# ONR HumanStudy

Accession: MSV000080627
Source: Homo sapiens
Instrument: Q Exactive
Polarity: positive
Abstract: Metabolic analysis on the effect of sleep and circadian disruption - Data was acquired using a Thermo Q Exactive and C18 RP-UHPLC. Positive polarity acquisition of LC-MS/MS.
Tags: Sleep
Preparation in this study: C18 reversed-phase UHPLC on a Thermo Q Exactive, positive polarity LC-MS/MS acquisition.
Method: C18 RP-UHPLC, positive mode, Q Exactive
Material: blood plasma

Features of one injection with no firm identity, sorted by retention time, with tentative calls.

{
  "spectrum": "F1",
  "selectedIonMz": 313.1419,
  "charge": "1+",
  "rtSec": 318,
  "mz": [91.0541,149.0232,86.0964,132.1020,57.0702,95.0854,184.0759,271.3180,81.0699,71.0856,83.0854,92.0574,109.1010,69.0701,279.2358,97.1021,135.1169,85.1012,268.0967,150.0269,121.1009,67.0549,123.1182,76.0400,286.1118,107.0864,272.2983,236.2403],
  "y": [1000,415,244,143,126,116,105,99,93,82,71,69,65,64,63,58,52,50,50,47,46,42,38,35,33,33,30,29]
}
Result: By mass alone: 135.1169 C10H15+, 132.1020 C6H14NO2+, 109.1010 C8H13+, 97.1021 C7H13+, 95.0854 C7H11+, 91.0541 C7H7+, 86.0964 C5H12N+, 85.1012 C6H13+, 83.0854 C6H11+, 81.0699 C6H9+, 71.0856 C5H11+, 69.0701 C5H9+, 57.0702 C4H9+. Commonly read as 91.0541 (benzyl or tropylium), though other structures fit.

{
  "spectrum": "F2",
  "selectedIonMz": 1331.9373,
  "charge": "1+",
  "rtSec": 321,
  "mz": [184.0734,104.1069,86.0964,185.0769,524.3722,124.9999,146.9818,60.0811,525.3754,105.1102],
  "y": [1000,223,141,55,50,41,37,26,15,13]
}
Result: By mass alone: 104.1069 C5H14NO+, 86.0964 C5H12N+. Commonly read as 104.1069 (choline), though other structures fit.

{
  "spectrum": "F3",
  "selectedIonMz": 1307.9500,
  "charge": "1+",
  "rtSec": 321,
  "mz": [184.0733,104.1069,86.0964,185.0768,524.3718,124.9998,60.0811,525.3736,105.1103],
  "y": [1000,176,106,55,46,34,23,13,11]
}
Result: By mass alone: 104.1069 C5H14NO+, 86.0964 C5H12N+. Commonly read as 104.1069 (choline), though other structures fit.

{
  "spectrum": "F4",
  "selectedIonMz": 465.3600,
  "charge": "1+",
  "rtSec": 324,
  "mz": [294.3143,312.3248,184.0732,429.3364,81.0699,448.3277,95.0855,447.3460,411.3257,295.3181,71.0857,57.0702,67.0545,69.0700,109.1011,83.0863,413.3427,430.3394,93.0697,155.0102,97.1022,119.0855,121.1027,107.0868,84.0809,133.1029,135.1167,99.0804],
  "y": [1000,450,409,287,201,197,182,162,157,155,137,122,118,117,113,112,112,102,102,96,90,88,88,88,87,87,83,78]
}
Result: By mass alone: 135.1167 C10H15+, 119.0855 C9H11+, 109.1011 C8H13+, 95.0855 C7H11+, 93.0697 C7H9+, 84.0809 C5H10N+, 83.0863 C6H11+, 81.0699 C6H9+, 71.0857 C5H11+, 69.0700 C5H9+, 67.0545 C5H7+, 57.0702 C4H9+.

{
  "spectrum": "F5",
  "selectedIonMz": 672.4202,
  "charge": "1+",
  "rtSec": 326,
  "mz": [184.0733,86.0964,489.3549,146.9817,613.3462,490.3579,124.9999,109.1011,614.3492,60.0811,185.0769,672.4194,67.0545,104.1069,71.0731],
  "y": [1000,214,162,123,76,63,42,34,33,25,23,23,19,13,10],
  "ion": ["","C5H12N+","","C2H5NaO4P+","C30H55NaO9P+ loss of C3H9N","","","","","","","precursor","","",""]
}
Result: Tentative composition C33H64NNaO9P+.

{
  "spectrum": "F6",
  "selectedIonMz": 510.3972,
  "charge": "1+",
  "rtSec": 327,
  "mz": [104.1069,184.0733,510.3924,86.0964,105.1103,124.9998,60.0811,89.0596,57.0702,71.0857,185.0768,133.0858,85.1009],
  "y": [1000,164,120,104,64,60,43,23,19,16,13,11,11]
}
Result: Candidate ion formulas, none certain: C26H56NO8+ (81% of fragment height). By mass alone: 104.1069 C5H14NO+, 86.0964 C5H12N+. Commonly read as 104.1069 (choline), though other structures fit.

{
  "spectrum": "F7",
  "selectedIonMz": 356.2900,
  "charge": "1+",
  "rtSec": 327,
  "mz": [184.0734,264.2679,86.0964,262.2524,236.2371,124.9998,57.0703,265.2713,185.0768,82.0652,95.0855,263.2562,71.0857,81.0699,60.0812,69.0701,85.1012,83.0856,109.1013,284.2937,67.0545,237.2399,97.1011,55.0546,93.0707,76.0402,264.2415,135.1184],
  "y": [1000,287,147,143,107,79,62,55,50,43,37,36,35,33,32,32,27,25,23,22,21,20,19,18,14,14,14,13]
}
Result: By mass alone: 86.0964 C5H12N+, 57.0703 C4H9+.

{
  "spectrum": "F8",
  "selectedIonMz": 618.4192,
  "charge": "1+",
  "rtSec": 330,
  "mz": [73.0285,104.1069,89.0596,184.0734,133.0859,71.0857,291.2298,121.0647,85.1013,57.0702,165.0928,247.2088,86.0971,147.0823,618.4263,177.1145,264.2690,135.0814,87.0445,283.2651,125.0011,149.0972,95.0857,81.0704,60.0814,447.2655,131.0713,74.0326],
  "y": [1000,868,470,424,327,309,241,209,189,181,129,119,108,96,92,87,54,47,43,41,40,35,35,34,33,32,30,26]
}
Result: By mass alone: 104.1069 C5H14NO+, 89.0596 C4H9O2+, 86.0971 C5H12N+, 85.1013 C6H13+, 73.0285 C3H5O2+, 71.0857 C5H11+, 57.0702 C4H9+. Commonly read as 104.1069 (choline), 89.0596 (polyethylene glycol unit), though other structures fit.

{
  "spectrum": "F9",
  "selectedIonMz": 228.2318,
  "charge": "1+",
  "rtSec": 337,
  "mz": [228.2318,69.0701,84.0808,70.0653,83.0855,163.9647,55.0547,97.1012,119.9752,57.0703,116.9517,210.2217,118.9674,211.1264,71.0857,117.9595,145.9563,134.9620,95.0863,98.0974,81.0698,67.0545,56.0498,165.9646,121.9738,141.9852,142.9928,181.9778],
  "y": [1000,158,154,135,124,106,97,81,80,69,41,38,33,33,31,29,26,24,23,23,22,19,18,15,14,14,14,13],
  "ion": ["precursor","C5H9+","C5H10N+","C4H8N+","C6H11+","","C4H7+","C7H13+","","C4H9+","","C14H28N+ loss of H2O","","","C5H11+","","","","C7H11+","","C6H9+","C5H7+","C3H6N+","","","","",""]
}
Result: Likely formula C14H29NO ([M+H]+, ion C14H30NO+).

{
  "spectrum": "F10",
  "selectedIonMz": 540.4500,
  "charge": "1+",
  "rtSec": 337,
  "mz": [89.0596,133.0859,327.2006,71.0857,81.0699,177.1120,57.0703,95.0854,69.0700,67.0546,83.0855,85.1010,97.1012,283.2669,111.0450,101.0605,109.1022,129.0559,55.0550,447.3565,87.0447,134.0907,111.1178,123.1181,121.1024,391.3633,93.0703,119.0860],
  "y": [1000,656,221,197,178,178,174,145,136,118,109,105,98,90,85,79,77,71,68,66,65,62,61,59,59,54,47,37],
  "ion": ["","","C14H31O8+","C5H11+","C6H9+","","C4H9+","C7H11+","C5H9+","C5H7+","C6H11+","C6H13+","C7H13+","","","C5H9O2+","","","C4H7+","","C4H7O2+","","C8H15+","","","","C7H9+",""]
}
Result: Tentative composition C28H62NO8+. This scan alone may not settle the call.
Candidates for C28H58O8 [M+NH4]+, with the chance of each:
- 0.31 CCCCCCCCCCCCCCOCCOCCOCCOCCOCCOCCOCCO
- 0.69 something else

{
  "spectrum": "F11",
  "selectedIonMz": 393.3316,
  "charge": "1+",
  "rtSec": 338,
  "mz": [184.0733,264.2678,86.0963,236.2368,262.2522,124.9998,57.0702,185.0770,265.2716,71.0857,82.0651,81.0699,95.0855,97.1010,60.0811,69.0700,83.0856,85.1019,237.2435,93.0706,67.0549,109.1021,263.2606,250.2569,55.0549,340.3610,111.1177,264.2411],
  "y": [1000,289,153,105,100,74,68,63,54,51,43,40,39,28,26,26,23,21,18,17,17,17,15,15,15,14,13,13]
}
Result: By mass alone: 86.0963 C5H12N+, 71.0857 C5H11+, 57.0702 C4H9+.

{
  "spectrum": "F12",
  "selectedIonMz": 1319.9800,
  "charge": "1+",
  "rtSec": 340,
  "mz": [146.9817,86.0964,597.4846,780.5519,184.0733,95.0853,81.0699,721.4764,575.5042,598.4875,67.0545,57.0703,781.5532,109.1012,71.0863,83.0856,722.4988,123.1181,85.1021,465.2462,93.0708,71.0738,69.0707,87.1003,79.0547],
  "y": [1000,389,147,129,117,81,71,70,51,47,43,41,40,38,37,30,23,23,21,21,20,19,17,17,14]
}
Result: By mass alone: 95.0853 C7H11+, 86.0964 C5H12N+, 81.0699 C6H9+.

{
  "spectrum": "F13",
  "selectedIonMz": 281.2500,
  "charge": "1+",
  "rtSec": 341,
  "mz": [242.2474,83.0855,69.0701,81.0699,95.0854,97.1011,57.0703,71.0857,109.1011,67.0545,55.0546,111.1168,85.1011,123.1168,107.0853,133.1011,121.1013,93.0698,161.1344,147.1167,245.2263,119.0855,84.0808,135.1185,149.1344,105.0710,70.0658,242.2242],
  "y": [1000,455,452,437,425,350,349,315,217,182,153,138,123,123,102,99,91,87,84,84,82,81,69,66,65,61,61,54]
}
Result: By mass alone: 81.0699 C6H9+, 71.0857 C5H11+, 70.0658 C4H8N+, 69.0701 C5H9+, 67.0545 C5H7+, 57.0703 C4H9+, 55.0546 C4H7+.

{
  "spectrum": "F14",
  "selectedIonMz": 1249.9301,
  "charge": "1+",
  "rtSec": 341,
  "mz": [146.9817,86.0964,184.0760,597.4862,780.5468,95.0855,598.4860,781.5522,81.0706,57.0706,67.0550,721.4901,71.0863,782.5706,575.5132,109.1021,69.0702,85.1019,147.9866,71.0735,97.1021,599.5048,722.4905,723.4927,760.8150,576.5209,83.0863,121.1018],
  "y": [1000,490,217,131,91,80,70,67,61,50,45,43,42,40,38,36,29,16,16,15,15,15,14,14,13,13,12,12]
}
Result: By mass alone: 95.0855 C7H11+, 86.0964 C5H12N+, 81.0706 C6H9+, 57.0706 C4H9+.

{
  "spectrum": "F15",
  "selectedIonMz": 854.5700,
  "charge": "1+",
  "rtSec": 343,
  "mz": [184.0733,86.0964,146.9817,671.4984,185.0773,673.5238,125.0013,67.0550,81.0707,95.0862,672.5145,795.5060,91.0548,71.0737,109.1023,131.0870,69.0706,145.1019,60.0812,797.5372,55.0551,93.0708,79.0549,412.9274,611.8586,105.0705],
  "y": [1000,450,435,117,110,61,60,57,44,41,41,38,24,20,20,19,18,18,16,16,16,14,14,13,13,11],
  "ion": ["","C5H12N+","C2H5NaO4P+","","","","","C5H7+","C6H9+","C7H11+","","","","","","","","","","","","","","","",""]
}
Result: Tentative composition C48H82NNaO8P+. Another ion of the same compound would help confirm this.
